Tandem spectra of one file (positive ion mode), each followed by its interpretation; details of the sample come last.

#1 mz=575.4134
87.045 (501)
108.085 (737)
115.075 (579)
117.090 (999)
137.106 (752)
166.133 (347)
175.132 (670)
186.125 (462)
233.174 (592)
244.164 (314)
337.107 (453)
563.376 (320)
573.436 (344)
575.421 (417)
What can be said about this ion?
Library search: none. Formula: undetermined. By mass alone: 166.133 C9H16N3+, 87.045 C4H7O2+. Elutes at 547 s.

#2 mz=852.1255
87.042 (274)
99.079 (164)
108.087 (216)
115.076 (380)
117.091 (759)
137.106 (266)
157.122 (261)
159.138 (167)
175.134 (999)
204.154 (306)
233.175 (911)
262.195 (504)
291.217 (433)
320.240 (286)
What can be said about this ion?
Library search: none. Formula: undetermined. By mass alone: 137.106 C8H13N2+, 117.091 C6H13O2+, 115.076 C6H11O2+. Elutes at 547 s.

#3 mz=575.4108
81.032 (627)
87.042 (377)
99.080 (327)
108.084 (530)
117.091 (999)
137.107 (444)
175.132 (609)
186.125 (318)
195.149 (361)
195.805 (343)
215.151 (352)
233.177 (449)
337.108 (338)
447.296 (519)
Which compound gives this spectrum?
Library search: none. Formula: undetermined. By mass alone: 137.107 C8H13N2+. Elutes at 548 s.

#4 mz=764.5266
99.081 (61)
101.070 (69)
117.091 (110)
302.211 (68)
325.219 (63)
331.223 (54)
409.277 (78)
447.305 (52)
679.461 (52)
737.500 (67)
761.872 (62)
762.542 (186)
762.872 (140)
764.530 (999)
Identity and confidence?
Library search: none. Formula: undetermined. By mass alone: 117.091 C6H13O2+, 101.070 C4H9N2O+, 99.081 C6H11O+. Elutes at 549 s.

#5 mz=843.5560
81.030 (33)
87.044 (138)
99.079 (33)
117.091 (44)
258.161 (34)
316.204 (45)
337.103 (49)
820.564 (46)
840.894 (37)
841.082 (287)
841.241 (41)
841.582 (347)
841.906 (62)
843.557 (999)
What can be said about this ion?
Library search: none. Formula: undetermined. By mass alone: 117.091 C6H13O2+, 87.044 C4H7O2+. Elutes at 550 s.

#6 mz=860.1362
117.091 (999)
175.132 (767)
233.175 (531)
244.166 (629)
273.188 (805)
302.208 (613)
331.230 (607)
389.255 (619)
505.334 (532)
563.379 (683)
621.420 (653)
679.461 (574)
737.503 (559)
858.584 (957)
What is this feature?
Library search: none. Formula: undetermined. Elutes at 550 s.

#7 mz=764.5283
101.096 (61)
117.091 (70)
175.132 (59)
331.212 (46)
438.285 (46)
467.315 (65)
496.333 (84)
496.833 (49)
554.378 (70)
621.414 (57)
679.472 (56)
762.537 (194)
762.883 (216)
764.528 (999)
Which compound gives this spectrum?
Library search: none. Formula: undetermined. By mass alone: 117.091 C6H13O2+, 101.096 C6H13O+. Elutes at 552 s.

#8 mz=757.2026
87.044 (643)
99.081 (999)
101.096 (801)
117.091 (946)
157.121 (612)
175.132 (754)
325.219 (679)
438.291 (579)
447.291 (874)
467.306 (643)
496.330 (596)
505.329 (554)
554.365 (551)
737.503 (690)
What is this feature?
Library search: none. Formula: undetermined. By mass alone: 117.091 C6H13O2+, 101.096 C6H13O+, 99.081 C6H11O+, 87.044 C4H7O2+. Elutes at 552 s.

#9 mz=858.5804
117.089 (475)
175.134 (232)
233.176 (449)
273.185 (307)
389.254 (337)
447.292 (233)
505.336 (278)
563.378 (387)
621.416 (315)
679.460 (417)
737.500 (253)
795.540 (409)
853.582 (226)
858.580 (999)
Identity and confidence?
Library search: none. Formula: undetermined. Elutes at 552 s.

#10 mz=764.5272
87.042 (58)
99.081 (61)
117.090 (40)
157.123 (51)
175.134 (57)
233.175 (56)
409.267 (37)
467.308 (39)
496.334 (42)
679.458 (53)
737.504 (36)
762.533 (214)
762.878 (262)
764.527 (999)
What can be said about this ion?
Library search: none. Formula: undetermined. By mass alone: 157.123 C9H17O2+, 99.081 C6H11O+. Elutes at 552 s.

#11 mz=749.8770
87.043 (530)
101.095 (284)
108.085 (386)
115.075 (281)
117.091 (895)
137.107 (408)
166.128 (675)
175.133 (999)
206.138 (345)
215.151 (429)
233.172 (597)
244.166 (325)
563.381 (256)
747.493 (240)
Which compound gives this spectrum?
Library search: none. Formula: undetermined. By mass alone: 137.107 C8H13N2+, 87.043 C4H7O2+. Elutes at 553 s.

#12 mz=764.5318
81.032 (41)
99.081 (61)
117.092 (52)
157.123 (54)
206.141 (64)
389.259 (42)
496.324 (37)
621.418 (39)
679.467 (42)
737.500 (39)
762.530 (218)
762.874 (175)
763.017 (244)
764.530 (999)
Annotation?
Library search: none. Formula: undetermined. By mass alone: 157.123 C9H17O2+, 117.092 C6H13O2+, 99.081 C6H11O+. Elutes at 554 s.

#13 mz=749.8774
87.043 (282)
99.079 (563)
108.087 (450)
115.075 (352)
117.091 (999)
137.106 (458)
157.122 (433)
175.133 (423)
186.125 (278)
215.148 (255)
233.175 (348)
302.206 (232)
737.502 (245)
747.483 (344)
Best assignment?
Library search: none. Formula: undetermined. By mass alone: 137.106 C8H13N2+, 87.043 C4H7O2+. Elutes at 554 s.

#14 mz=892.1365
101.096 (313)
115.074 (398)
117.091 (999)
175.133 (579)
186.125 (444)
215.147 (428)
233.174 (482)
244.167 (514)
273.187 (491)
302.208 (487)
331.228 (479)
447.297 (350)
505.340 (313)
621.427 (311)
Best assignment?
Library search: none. Formula: undetermined. Elutes at 557 s.

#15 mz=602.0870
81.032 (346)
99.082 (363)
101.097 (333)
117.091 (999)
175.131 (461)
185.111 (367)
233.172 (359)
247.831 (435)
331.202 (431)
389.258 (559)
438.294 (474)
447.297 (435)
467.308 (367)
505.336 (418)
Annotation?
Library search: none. Formula: undetermined. By mass alone: 117.091 C6H13O2+, 101.097 C6H13O+. Elutes at 557 s.

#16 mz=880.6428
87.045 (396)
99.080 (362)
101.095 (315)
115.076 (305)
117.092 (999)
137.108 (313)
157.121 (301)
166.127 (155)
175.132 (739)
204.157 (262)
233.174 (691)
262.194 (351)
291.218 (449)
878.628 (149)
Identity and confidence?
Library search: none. Formula: undetermined. By mass alone: 137.108 C8H13N2+, 117.092 C6H13O2+, 115.076 C6H11O2+. Elutes at 558 s.

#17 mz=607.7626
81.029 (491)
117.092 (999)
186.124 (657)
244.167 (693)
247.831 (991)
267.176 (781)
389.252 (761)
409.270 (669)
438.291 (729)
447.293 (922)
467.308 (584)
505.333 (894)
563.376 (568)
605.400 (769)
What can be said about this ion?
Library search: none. Formula: undetermined. Elutes at 559 s.

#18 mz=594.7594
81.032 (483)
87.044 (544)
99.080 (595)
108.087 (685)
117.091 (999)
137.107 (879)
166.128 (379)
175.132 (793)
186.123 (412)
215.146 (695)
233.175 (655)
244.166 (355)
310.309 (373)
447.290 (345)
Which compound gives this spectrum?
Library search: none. Formula: undetermined. By mass alone: 137.107 C8H13N2+, 117.091 C6H13O2+, 99.080 C6H11O+, 87.044 C4H7O2+. Elutes at 559 s.

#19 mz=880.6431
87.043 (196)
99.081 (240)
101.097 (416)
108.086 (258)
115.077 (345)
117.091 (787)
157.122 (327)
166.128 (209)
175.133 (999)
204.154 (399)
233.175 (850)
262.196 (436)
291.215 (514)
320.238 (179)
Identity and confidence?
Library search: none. Formula: undetermined. By mass alone: 101.097 C6H13O+, 99.081 C6H11O+, 87.043 C4H7O2+. Elutes at 559 s.

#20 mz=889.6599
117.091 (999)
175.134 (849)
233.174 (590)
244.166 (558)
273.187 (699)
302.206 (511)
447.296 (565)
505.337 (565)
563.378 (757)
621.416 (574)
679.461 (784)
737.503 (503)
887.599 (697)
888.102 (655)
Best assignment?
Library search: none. Formula: undetermined. Elutes at 560 s.

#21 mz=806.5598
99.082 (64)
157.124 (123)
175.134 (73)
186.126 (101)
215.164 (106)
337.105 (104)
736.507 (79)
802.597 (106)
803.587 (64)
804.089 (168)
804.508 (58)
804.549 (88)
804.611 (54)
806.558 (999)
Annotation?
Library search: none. Formula: undetermined. Elutes at 567 s.

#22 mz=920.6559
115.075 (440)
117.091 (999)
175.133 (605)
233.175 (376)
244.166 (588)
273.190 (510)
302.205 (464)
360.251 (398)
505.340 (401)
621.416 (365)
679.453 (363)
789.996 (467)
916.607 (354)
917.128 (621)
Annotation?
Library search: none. Formula: undetermined. By mass alone: 115.075 C6H11O2+. Elutes at 568 s.

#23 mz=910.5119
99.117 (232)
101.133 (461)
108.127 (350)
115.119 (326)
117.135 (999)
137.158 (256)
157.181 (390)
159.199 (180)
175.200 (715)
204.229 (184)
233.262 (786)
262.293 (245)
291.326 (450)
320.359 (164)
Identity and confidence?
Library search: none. Formula: undetermined. By mass alone: 101.133 C7H17+, 99.117 C7H15+. Elutes at 574 s.

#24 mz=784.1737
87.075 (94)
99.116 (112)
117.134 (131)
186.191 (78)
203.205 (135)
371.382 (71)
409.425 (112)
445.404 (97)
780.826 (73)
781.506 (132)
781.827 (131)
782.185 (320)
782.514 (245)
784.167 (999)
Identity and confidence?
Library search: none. Formula: undetermined. By mass alone: 99.116 C7H15+. Elutes at 576 s.

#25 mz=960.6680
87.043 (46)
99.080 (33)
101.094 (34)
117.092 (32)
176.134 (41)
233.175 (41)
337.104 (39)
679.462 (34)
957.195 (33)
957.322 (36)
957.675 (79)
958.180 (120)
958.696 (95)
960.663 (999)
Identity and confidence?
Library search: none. Formula: undetermined. By mass alone: 117.092 C6H13O2+. Elutes at 579 s.

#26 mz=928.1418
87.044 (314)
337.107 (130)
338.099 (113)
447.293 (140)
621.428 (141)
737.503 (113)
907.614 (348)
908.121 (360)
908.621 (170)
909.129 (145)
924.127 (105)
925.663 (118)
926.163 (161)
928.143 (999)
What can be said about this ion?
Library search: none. Formula: undetermined. By mass alone: 87.044 C4H7O2+. Elutes at 580 s.

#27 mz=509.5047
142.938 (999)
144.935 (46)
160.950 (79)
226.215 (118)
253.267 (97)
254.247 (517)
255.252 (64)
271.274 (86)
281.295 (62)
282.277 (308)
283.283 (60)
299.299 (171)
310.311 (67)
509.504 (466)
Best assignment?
Ion formula C32H65N2O2+; adduct and structure open. This scan alone may not settle the call. Elutes at 581 s.

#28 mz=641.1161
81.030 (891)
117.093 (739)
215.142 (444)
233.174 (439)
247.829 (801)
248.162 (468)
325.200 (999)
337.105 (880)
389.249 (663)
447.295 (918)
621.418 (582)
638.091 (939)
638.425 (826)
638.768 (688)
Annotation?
Best ion formula, uncertain: C30H25O16+. This scan alone may not settle the call. Some main peaks are unassigned, so the spectrum may be mixed. Elutes at 582 s.

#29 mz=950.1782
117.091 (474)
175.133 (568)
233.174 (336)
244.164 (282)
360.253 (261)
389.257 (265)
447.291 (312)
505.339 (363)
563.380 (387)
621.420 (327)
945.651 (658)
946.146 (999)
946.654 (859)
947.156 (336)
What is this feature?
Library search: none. Formula: undetermined. By mass alone: 117.091 C6H13O2+. Elutes at 582 s.

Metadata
Organism or sample type: Homo sapiens
MS platform: maXis
Run details: material: feces
Dataset: Danone fermentation study
